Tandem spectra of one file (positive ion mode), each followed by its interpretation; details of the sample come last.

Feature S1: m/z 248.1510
moz 71.0500, abundance 525, annotation C4H7O+
moz 79.0551, abundance 19
moz 81.0706, abundance 69, annotation C6H9+
moz 113.0965, abundance 124, annotation C7H13O+
moz 136.0619, abundance 118, annotation C5H6N5+
moz 146.0463, abundance 62, annotation C6H4N5+
moz 174.0773, abundance 32
moz 216.1245, abundance 934, annotation C11H14N5+ loss of CH4O
moz 248.1508, abundance 999, annotation precursor
Interpretation: Ion C12H18N5O+, likely [M+H]+ of C12H17N5O; structure open. Likely class: Imidazopyrimidines. Estimated probability 0.76. Collision energy 27.5.
Candidates for C12H17N5O [M+H]+, with the chance of each: 0.13 N-(3-methoxycyclohexyl)-7H-purin-6-amine, COC1CCCC(Nc2ncnc3nc[nH]c23)C1; 0.08 N-(3-methoxy-2,2-dimethylcyclobutyl)-7H-purin-6-amine, COC1CC(Nc2ncnc3nc[nH]c23)C1(C)C; 0.79 other

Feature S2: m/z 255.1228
moz 55.0187, abundance 321, annotation C3H3O+
moz 55.0551, abundance 153, annotation C4H7+
moz 57.0344, abundance 137, annotation C3H5O+
moz 67.0551, abundance 234, annotation C5H7+
moz 69.0707, abundance 107, annotation C5H9+
moz 79.0550, abundance 560, annotation C6H7+
moz 81.0706, abundance 295, annotation C6H9+
moz 91.0549, abundance 388, annotation C7H7+
moz 93.0705, abundance 539, annotation C7H9+
moz 95.0862, abundance 112, annotation C7H11+
moz 97.1018, abundance 108, annotation C7H13+
moz 98.9847, abundance 368
moz 107.0497, abundance 220, annotation C7H7O+
moz 107.0860, abundance 675, annotation C8H11+
moz 111.0445, abundance 120, annotation C6H7O2+
moz 117.0702, abundance 281, annotation C9H9+
moz 125.0964, abundance 875, annotation C8H13O+
moz 135.0806, abundance 583, annotation C9H11O+
moz 153.0911, abundance 824, annotation C9H13O2+
moz 163.0755, abundance 238, annotation C10H11O2+ loss of C3H8O3
moz 181.0861, abundance 188, annotation C10H13O3+ loss of C3H6O2
moz 255.1229, abundance 999, annotation precursor
Interpretation: Ion C13H19O5+, likely [M+H]+ of C13H18O5; structure open. Estimated probability 0.75. Collision energy 27.5.

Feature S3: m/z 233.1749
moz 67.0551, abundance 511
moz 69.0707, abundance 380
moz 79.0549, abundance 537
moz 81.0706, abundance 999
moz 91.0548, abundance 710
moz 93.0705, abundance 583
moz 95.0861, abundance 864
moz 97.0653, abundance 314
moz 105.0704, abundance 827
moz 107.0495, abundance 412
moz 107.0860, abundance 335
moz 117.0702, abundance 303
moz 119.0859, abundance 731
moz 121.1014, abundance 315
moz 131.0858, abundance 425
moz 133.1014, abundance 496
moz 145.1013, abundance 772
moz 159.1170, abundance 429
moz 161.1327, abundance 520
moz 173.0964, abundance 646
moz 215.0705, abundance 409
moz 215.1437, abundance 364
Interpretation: No formula scored well. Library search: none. Collision energy 27.5.

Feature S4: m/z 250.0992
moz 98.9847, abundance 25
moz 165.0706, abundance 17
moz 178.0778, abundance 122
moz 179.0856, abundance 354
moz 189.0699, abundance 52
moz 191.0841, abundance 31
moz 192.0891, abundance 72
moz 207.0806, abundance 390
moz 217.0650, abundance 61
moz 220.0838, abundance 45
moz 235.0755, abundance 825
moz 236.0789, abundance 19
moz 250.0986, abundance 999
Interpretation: Likely calcium adduct ion: CaC11H18N2O2+. Estimated probability 0.67. Collision energy 27.5.

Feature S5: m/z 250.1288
moz 55.0552, abundance 29
moz 69.0344, abundance 40, annotation C4H5O+
moz 69.0706, abundance 23
moz 70.0660, abundance 70, annotation C4H8N+
moz 72.0816, abundance 78, annotation C4H10N+
moz 84.0450, abundance 24
moz 84.0816, abundance 30
moz 85.0291, abundance 188, annotation C4H5O2+
moz 86.0971, abundance 22
moz 88.0764, abundance 999, annotation C4H10NO+
moz 97.0290, abundance 74, annotation C5H5O2+
moz 98.9847, abundance 283
moz 127.0395, abundance 26
moz 136.0621, abundance 44
moz 145.0500, abundance 20
moz 163.0396, abundance 24
moz 206.1184, abundance 26
Interpretation: Ion C10H20NO6+, likely [M+H]+ of C10H19NO6; structure open. Estimated probability 0.85. Collision energy 27.5.

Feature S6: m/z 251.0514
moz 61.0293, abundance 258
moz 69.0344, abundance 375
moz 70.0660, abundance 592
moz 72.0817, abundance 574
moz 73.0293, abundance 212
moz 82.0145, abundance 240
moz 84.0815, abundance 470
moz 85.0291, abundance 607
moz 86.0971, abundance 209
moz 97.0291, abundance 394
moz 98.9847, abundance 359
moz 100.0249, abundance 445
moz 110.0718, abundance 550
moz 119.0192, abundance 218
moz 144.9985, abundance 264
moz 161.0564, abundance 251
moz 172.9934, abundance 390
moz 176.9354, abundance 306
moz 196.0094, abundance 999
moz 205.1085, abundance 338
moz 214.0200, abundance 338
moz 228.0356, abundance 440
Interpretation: Low-mass fragments fit 97.0291 C5H5O2+, 85.0291 C4H5O2+. No formula scored well. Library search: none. Collision energy 27.5.

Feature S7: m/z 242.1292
moz 69.0344, abundance 27
moz 70.0660, abundance 37
moz 72.0816, abundance 66, annotation C4H10N+
moz 83.0498, abundance 82, annotation C5H7O+
moz 83.0611, abundance 46, annotation C4H7N2+
moz 84.0452, abundance 37
moz 84.0815, abundance 79, annotation C5H10N+
moz 86.0970, abundance 60
moz 95.0610, abundance 632, annotation C5H7N2+
moz 99.0558, abundance 70, annotation C4H7N2O+
moz 101.0715, abundance 80, annotation C4H9N2O+
moz 103.0547, abundance 234, annotation C8H7+
moz 112.0873, abundance 999, annotation C5H10N3+
moz 127.0394, abundance 32
moz 127.0504, abundance 111
moz 129.1024, abundance 90
moz 131.0493, abundance 478, annotation C9H7O+
moz 144.0770, abundance 113
moz 145.0497, abundance 36
moz 224.1173, abundance 38
moz 225.1235, abundance 32
moz 242.1287, abundance 248, annotation precursor
Interpretation: [M+H]+ of C14H15N3O; best candidate, uncertain: N-[2-(1H-imidazol-5-yl)ethyl]-3-phenylprop-2-enamide, O=C(C=Cc1ccccc1)NCCc1cnc[nH]1. Estimated probability 0.52. Collision energy 27.5.
Candidates for C14H15N3O [M+H]+, with the chance of each: 0.52 N-[2-(1H-imidazol-5-yl)ethyl]-3-phenylprop-2-enamide, O=C(C=Cc1ccccc1)NCCc1cnc[nH]1; 0.48 other

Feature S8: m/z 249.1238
moz 55.0552, abundance 57, annotation C4H7+
moz 70.0660, abundance 97, annotation C4H8N+
moz 72.0816, abundance 999, annotation C4H10N+
moz 84.0817, abundance 39
moz 86.0971, abundance 96, annotation C5H12N+
moz 91.0550, abundance 37
moz 110.0717, abundance 32
moz 120.0812, abundance 47, annotation C8H10N+
moz 133.0288, abundance 96, annotation C8H5O2+
moz 134.0603, abundance 103, annotation C8H8NO+
moz 136.0620, abundance 38
moz 136.0760, abundance 78, annotation C8H10NO+
moz 146.0318, abundance 51
moz 147.0441, abundance 56, annotation C9H7O2+
moz 162.0552, abundance 92, annotation C9H8NO2+ loss of C4H9NO
moz 177.0547, abundance 34
moz 178.0496, abundance 860, annotation C9H8NO3+ loss of C4H9N
moz 190.0500, abundance 182, annotation C10H8NO3+ loss of C3H9N
moz 204.1022, abundance 76, annotation C12H14NO2+ loss of CH3NO
moz 231.1365, abundance 37
moz 232.0971, abundance 739, annotation C13H14NO3+ loss of NH3
moz 249.1244, abundance 356, annotation precursor
Interpretation: Ion C13H17N2O3+, likely [M+H]+ of C13H16N2O3; structure open. Estimated probability 0.78. Collision energy 27.5.

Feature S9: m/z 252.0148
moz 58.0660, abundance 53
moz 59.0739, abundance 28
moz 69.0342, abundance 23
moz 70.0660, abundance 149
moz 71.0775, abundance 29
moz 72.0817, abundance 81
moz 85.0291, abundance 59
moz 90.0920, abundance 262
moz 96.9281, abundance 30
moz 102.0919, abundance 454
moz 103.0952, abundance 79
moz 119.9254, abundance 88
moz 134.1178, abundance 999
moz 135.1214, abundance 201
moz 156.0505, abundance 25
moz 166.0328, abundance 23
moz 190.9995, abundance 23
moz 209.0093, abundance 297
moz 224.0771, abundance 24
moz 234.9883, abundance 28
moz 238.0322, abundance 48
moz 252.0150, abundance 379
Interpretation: Precursor loses HNCO to 209.0093. No formula scored well. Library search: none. Collision energy 27.5.

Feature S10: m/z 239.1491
moz 70.0658, abundance 25
moz 89.0603, abundance 999, annotation C4H9O2+ from *CCOCCO
moz 133.0861, abundance 317, annotation C6H13O3+ from *CCOCCOCCO
moz 177.1126, abundance 23
moz 239.1504, abundance 57, annotation precursor
Interpretation: [M+H]+ of C10H22O6, probably pentaethylene glycol, OCCOCCOCCOCCOCCO. Likely class: Organooxygen compounds. Estimated probability 0.90. Collision energy 27.5.
Candidates for C10H22O6 [M+H]+, with the chance of each: 0.90 pentaethylene glycol, OCCOCCOCCOCCOCCO; 0.10 other

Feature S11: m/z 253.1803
moz 67.0551, abundance 151, annotation C5H7+
moz 69.0707, abundance 161, annotation C5H9+
moz 81.0706, abundance 251, annotation C6H9+
moz 91.0548, abundance 161, annotation C7H7+
moz 93.0705, abundance 515, annotation C7H9+
moz 95.0497, abundance 999, annotation C6H7O+
moz 95.0861, abundance 240, annotation C7H11+
moz 98.9847, abundance 714
moz 105.0704, abundance 239, annotation C8H9+
moz 107.0860, abundance 596, annotation C8H11+
moz 109.1016, abundance 225, annotation C8H13+
moz 119.0860, abundance 276, annotation C9H11+
moz 121.1015, abundance 293, annotation C9H13+
moz 133.1014, abundance 250, annotation C10H13+
moz 149.0964, abundance 156, annotation C10H13O+
moz 149.1326, abundance 190, annotation C11H17+
moz 151.1119, abundance 255, annotation C10H15O+
moz 163.1484, abundance 185, annotation C12H19+ loss of C3H6O3
moz 189.1640, abundance 261, annotation C14H21+ loss of CH2O2 + H2O
moz 193.1589, abundance 331, annotation C13H21O+ loss of C2H4O2
moz 235.1694, abundance 282, annotation C15H23O2+ loss of H2O
moz 253.1799, abundance 698, annotation precursor
Interpretation: Ion C15H25O3+, likely [M+H]+ of C15H24O3; structure open. Estimated probability 0.73. Collision energy 27.5.

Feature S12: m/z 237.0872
moz 91.0548, abundance 22
moz 94.0658, abundance 103, annotation C6H8N+
moz 99.0082, abundance 28
moz 103.0548, abundance 62, annotation C8H7+
moz 104.0499, abundance 25
moz 118.0657, abundance 124, annotation C8H8N+
moz 120.0449, abundance 48, annotation C7H6NO+ from *c1ccccc1NC=O
moz 120.0812, abundance 999, annotation C8H10N+
moz 132.0447, abundance 34
moz 136.0760, abundance 188, annotation C8H10NO+
moz 146.0603, abundance 237, annotation C9H8NO+ loss of C2H5NO3
moz 150.0553, abundance 49, annotation C8H8NO2+ from *C(=O)c1ccccc1NC=O
moz 164.0709, abundance 33
moz 174.0553, abundance 126, annotation C10H8NO2+ loss of CH5NO2
moz 192.0657, abundance 110, annotation C10H10NO3+ loss of CH3NO
moz 202.0500, abundance 45, annotation C11H8NO3+ loss of H2O + NH3
moz 220.0606, abundance 34
Interpretation: [M+H]+ of C11H12N2O4, probably Formylkynurenine, NC(CC(=O)c1ccccc1NC=O)C(=O)O. Estimated probability 0.80. Collision energy 27.5.
Candidates for C11H12N2O4 [M+H]+, with the chance of each: 0.80 Formylkynurenine, NC(CC(=O)c1ccccc1NC=O)C(=O)O; 0.05 4-(2-aminophenyl)-2-formamido-4-oxobutanoic acid, Nc1ccccc1C(=O)CC(NC=O)C(=O)O; 0.15 other

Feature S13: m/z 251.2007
moz 55.0551, abundance 123, annotation C4H7+
moz 67.0551, abundance 615, annotation C5H7+
moz 69.0707, abundance 120, annotation C5H9+
moz 79.0549, abundance 236, annotation C6H7+
moz 81.0706, abundance 638, annotation C6H9+
moz 83.0863, abundance 110, annotation C6H11+
moz 91.0549, abundance 97, annotation C7H7+
moz 93.0705, abundance 229, annotation C7H9+
moz 95.0861, abundance 583, annotation C7H11+
moz 97.0653, abundance 71, annotation C6H9O+
moz 98.9847, abundance 999
moz 105.0704, abundance 59, annotation C8H9+
moz 107.0860, abundance 149, annotation C8H11+
moz 109.1016, abundance 291, annotation C8H13+
moz 119.0859, abundance 59, annotation C9H11+
moz 121.1015, abundance 213, annotation C9H13+
moz 123.1172, abundance 114, annotation C9H15+
moz 133.1014, abundance 139, annotation C10H13+
moz 135.1170, abundance 138, annotation C10H15+
moz 215.1798, abundance 95, annotation C16H23+ loss of 2 H2O
moz 233.1900, abundance 62, annotation C16H25O+ loss of H2O
moz 251.2011, abundance 265, annotation precursor
Interpretation: The ion is C16H27O2+. Estimated probability 1.00. Collision energy 27.5.

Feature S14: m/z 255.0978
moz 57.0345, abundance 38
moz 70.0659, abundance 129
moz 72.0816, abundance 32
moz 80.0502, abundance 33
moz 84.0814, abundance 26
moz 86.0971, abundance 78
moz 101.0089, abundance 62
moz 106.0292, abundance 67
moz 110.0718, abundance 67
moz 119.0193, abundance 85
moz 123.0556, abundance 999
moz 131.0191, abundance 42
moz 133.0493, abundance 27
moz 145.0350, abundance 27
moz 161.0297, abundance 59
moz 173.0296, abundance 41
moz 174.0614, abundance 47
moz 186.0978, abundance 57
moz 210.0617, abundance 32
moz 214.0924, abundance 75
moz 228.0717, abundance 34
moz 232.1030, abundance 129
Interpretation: Precursor loses C5H8O4 to 123.0556. Low-mass fragments fit 123.0556 C6H7N2O+, 110.0718 C5H8N3+, 86.0971 C5H12N+. Formula candidates: C11H15N2O5+ (34% of fragment height). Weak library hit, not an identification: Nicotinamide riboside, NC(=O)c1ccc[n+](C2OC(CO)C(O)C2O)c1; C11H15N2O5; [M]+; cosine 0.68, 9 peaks. Collision energy 27.5.

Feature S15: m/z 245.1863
moz 86.0971, abundance 999, annotation C5H12N+
moz 132.1022, abundance 42, annotation C6H14NO2+
moz 245.1864, abundance 34, annotation precursor
Interpretation: [M+H]+ of C12H24N2O3; a weak lead is Leucylleucine, CC(C)CC(N)C(=O)NC(CC(C)C)C(=O)O or something close to it. Likely class: Carboxylic acids and derivatives. Estimated probability 0.53. Collision energy 27.5.
Candidates for C12H24N2O3 [M+H]+, with the chance of each: 0.53 Leucylleucine, CC(C)CC(N)C(=O)NC(CC(C)C)C(=O)O; 0.07 H-Leu-Ile-OH, CCC(C)C(NC(=O)C(N)CC(C)C)C(=O)O; 0.04 H-Ile-Leu-OH, CCC(C)C(N)C(=O)NC(CC(C)C)C(=O)O; 0.36 other

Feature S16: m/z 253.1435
moz 67.0551, abundance 183, annotation C5H7+
moz 69.0706, abundance 77, annotation C5H9+
moz 79.0549, abundance 121, annotation C6H7+
moz 81.0707, abundance 299, annotation C6H9+
moz 91.0548, abundance 409, annotation C7H7+
moz 93.0706, abundance 182, annotation C7H9+
moz 95.0862, abundance 106, annotation C7H11+
moz 98.9847, abundance 999
moz 105.0703, abundance 354, annotation C8H9+
moz 107.0860, abundance 178, annotation C8H11+
moz 109.0652, abundance 109, annotation C7H9O+
moz 119.0859, abundance 128, annotation C9H11+
moz 121.0654, abundance 104, annotation C8H9O+
moz 121.1015, abundance 130, annotation C9H13+
moz 123.1171, abundance 173, annotation C9H15+
moz 133.1013, abundance 383, annotation C10H13+
moz 139.0755, abundance 80, annotation C8H11O2+
moz 147.1170, abundance 498, annotation C11H15+
moz 165.1275, abundance 472, annotation C11H17O+ loss of C3H4O3
moz 193.1224, abundance 92, annotation C12H17O2+ loss of C2H4O2
moz 217.1226, abundance 107, annotation C14H17O2+ loss of 2 H2O
moz 253.1437, abundance 157, annotation precursor
Interpretation: The ion is C14H21O4+. Estimated probability 0.99. Collision energy 27.5.

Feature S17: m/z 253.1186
moz 58.0535, abundance 27
moz 70.0659, abundance 20
moz 84.0815, abundance 25
moz 88.0400, abundance 35
moz 93.0702, abundance 22
moz 98.9847, abundance 134
moz 103.0547, abundance 72, annotation C8H7+
moz 110.0717, abundance 49
moz 120.0811, abundance 999, annotation C8H10N+
moz 132.0810, abundance 106, annotation C9H10N+
moz 144.0809, abundance 122, annotation C10H10N+
moz 146.0966, abundance 58, annotation C10H12N+
moz 150.0552, abundance 26
moz 166.0863, abundance 40, annotation C9H12NO2+ loss of C3H5NO2
moz 178.0867, abundance 41, annotation C10H12NO2+ loss of C2H5NO2
moz 207.1129, abundance 117, annotation C11H15N2O2+ loss of CH2O2
moz 212.0770, abundance 24
moz 236.0918, abundance 21
moz 253.1186, abundance 78, annotation precursor
Interpretation: [M+H]+ of C12H16N2O4; a weak lead is Ser-phe, NC(CO)C(=O)NC(Cc1ccccc1)C(=O)O or something close to it. Likely class: Carboxylic acids and derivatives. Estimated probability 0.55. Collision energy 27.5.

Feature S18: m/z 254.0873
moz 61.0292, abundance 91, annotation C2H5O2+
moz 71.0136, abundance 80, annotation C3H3O2+
moz 75.0448, abundance 220, annotation C3H7O2+
moz 87.0446, abundance 49, annotation C4H7O2+
moz 89.0241, abundance 60, annotation C3H5O3+
moz 103.0394, abundance 247, annotation C4H7O3+
moz 119.0608, abundance 345
moz 131.0341, abundance 70, annotation C5H7O4+
moz 137.0719, abundance 40
moz 147.0552, abundance 82
moz 148.0398, abundance 35
moz 148.0635, abundance 64
moz 149.0713, abundance 335
moz 150.0553, abundance 113
moz 152.0703, abundance 46
moz 159.0290, abundance 591, annotation C6H7O5+ loss of C2H9NO3
moz 165.0661, abundance 612
moz 166.0727, abundance 38
moz 167.0813, abundance 42
moz 187.0242, abundance 44, annotation C7H7O6+ loss of CH9NO2
moz 210.1244, abundance 81
moz 219.0501, abundance 999, annotation C8H11O7+ loss of H2O + NH3
Interpretation: Ion formula probably C8H16NO8+. Estimated probability 0.72. Collision energy 27.5.

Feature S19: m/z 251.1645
moz 67.0551, abundance 71, annotation C5H7+
moz 71.0500, abundance 428, annotation C4H7O+
moz 79.0551, abundance 49, annotation C6H7+
moz 81.0706, abundance 91, annotation C6H9+
moz 83.0499, abundance 83, annotation C5H7O+
moz 91.0549, abundance 38
moz 93.0705, abundance 47, annotation C7H9+
moz 95.0498, abundance 85, annotation C6H7O+
moz 95.0862, abundance 63, annotation C7H11+
moz 97.0654, abundance 66, annotation C6H9O+
moz 98.9848, abundance 999
moz 105.0705, abundance 39
moz 107.0860, abundance 60, annotation C8H11+
moz 109.1016, abundance 45, annotation C8H13+
moz 121.1017, abundance 66, annotation C9H13+
moz 125.0601, abundance 262, annotation C7H9O2+
moz 149.0961, abundance 40, annotation C10H13O+
moz 151.0753, abundance 45, annotation C9H11O2+
moz 163.1120, abundance 321, annotation C11H15O+ loss of C4H8O2
moz 181.1225, abundance 139, annotation C11H17O2+ loss of C4H6O
moz 233.1538, abundance 60, annotation C15H21O2+ loss of H2O
moz 251.1640, abundance 402, annotation precursor
Interpretation: Ion C15H23O3+, likely [M+H]+ of C15H22O3; structure open. Estimated probability 0.79. Collision energy 27.5.

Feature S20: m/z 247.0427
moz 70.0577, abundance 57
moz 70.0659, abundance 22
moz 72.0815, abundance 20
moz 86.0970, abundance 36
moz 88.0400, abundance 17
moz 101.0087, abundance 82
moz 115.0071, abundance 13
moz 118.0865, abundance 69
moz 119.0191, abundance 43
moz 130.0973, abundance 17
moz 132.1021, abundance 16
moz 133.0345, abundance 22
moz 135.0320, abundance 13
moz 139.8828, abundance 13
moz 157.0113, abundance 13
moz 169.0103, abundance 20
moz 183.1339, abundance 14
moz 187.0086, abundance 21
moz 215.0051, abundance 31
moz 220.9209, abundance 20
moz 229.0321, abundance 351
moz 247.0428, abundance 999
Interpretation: Precursor loses H2O to 229.0321. Formula candidates: C5H15N2O5S2+ (49% of fragment height). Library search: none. Collision energy 27.5.

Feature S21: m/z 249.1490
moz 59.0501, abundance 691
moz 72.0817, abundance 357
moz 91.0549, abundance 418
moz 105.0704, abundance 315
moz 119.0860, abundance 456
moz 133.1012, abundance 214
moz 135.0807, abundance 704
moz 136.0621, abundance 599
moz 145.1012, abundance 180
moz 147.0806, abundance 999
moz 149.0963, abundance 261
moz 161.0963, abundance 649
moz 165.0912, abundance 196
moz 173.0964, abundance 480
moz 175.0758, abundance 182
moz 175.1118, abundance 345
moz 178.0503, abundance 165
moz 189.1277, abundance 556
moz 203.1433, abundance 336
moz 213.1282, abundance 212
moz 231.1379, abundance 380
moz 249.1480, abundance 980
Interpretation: Precursor loses H2O to 231.1379, 2 H2O to 213.1282, CH2O2 to 203.1433, C2H4O2 to 189.1277. Low-mass fragments fit 149.0963 C10H13O+, 145.1012 C11H13+, 135.0807 C9H11O+, 133.1012 C10H13+, 119.0860 C9H11+, 105.0704 C8H9+, 91.0549 C7H7+. Often a marker: 91.0549 (benzyl or tropylium); isomers are possible. No formula scored well. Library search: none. Collision energy 27.5.

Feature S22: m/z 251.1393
moz 70.0661, abundance 48, annotation C4H8N+
moz 72.0816, abundance 352, annotation C4H10N+
moz 84.0451, abundance 22
moz 84.0815, abundance 43, annotation C5H10N+
moz 86.0971, abundance 37
moz 89.0393, abundance 41, annotation C7H5+
moz 89.1080, abundance 167, annotation C4H13N2+
moz 98.9847, abundance 999
moz 107.0497, abundance 25
moz 117.0339, abundance 71, annotation C8H5O+
moz 135.0443, abundance 143, annotation C8H7O2+
moz 145.0286, abundance 147
moz 146.0603, abundance 29
moz 163.0392, abundance 928, annotation C9H7O3+ loss of C4H12N2
moz 174.9924, abundance 37
moz 234.1126, abundance 125, annotation C13H16NO3+ loss of NH3
moz 251.1395, abundance 172, annotation precursor
Interpretation: [M+H]+ of C13H18N2O3; best candidate, uncertain: Caffeoyl putrescin, NCCCCNC(=O)C=Cc1ccc(O)c(O)c1. Likely class: Cinnamic acids and derivatives. Estimated probability 0.68. Collision energy 27.5.
Candidates for C13H18N2O3 [M+H]+, with the chance of each: 0.68 Caffeoyl putrescin, NCCCCNC(=O)C=Cc1ccc(O)c(O)c1; 0.04 4,4-diamino-1-(3,4-dihydroxyphenyl)hept-1-en-3-one, CCCC(N)(N)C(=O)C=Cc1ccc(O)c(O)c1; 0.28 other

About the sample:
Source given for the study: Lycium chinense
Acquired on: Q Exactive
Dataset: Reference metabolome of Lycium chinense, several tissues, redundant spectra removed
